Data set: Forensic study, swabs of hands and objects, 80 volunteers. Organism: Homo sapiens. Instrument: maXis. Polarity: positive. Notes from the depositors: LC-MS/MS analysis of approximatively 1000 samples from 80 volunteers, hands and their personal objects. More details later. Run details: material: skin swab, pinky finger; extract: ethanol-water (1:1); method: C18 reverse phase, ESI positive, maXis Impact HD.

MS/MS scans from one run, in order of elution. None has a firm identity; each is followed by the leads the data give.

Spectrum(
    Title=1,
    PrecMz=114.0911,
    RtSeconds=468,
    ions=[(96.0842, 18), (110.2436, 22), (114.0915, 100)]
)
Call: Composition C6H12NO+; not identified further. A better scan would help confirm this.

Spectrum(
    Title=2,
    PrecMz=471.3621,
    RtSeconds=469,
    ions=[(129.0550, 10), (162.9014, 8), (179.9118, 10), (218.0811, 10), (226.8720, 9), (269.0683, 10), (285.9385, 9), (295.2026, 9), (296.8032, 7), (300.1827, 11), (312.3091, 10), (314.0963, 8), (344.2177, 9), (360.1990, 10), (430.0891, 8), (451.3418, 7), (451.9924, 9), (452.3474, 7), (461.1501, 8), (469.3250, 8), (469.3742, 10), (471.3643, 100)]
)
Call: Tentative composition C25H52NaO6+. This ion alone may not settle the call.

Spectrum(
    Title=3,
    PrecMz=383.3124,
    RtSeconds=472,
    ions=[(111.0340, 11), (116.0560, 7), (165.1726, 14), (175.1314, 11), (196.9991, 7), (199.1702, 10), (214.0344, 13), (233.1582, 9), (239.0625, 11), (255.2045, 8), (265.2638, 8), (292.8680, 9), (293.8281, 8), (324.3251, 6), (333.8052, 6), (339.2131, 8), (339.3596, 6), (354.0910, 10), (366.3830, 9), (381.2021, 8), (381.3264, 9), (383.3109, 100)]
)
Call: Tentative composition C21H44NaO4+. This ion alone may not settle the call.

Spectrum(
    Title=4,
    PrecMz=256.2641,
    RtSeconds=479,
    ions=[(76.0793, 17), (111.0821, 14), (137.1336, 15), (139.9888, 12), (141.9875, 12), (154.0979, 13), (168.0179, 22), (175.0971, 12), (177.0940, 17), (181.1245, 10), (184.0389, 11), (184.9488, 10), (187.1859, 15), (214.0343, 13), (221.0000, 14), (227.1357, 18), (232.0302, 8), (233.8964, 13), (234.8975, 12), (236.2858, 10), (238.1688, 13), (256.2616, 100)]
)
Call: Tentative composition C16H34NO+. A better scan would help confirm this. Some main peaks are unassigned, so the spectrum may be mixed.

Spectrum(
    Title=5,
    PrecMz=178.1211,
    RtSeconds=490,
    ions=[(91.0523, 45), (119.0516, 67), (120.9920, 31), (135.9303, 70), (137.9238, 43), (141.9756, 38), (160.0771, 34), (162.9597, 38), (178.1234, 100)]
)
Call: Tentative composition C11H16NO+. This spectrum alone may not be enough to confirm it. Some main peaks are unassigned, so the spectrum may be mixed.

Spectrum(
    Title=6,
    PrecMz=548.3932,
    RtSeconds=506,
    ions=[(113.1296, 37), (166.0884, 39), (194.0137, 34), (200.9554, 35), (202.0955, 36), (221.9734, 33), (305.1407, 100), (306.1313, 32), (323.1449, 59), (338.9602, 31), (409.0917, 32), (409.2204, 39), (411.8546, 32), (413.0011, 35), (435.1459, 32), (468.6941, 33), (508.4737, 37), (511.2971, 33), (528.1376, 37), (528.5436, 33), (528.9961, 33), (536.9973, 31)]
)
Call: Tentative composition C32H54NO6+. Some main peaks are unassigned, so the spectrum may be mixed.

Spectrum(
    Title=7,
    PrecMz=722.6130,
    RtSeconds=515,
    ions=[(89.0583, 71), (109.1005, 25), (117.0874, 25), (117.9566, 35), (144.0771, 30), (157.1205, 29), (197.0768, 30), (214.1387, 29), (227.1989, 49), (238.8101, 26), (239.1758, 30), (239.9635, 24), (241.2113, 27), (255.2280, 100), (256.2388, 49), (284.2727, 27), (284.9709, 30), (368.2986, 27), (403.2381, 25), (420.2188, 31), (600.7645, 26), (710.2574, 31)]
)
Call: By mass alone: 109.1005 C8H13+, 89.0583 C4H9O2+. Often a marker: 89.0583 (polyethylene glycol unit); isomers are possible.

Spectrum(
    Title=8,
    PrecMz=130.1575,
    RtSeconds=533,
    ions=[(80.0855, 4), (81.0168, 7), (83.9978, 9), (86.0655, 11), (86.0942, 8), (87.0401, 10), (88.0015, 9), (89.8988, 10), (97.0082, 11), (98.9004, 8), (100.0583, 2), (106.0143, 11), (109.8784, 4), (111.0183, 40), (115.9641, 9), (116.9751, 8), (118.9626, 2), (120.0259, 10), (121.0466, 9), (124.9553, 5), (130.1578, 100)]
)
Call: Tentative composition C8H20N+. A better scan would help confirm this.

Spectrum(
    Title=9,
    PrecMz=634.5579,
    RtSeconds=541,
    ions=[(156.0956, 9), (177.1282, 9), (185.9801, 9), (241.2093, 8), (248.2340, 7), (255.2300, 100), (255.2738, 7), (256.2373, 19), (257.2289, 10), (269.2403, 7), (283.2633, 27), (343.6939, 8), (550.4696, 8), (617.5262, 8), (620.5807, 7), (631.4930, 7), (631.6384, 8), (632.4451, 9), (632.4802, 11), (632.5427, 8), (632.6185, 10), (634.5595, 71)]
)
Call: Formula candidates: C36H76NO7+ (41% of fragment height).

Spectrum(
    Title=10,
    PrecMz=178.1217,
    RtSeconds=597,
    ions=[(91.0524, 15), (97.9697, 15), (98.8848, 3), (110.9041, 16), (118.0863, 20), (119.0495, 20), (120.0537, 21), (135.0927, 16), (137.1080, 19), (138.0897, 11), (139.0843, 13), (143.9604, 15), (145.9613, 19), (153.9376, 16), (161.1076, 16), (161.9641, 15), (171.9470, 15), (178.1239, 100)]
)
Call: Mass differences fit C3H9N to 119.0495. By mass alone: 137.1080 C8H13N2+.

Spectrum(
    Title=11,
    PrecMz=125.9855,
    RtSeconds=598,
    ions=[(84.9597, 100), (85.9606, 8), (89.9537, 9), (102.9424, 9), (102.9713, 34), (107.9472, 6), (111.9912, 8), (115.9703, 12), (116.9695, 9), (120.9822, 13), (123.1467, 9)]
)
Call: Reads as inorganic or metal-containing ion.
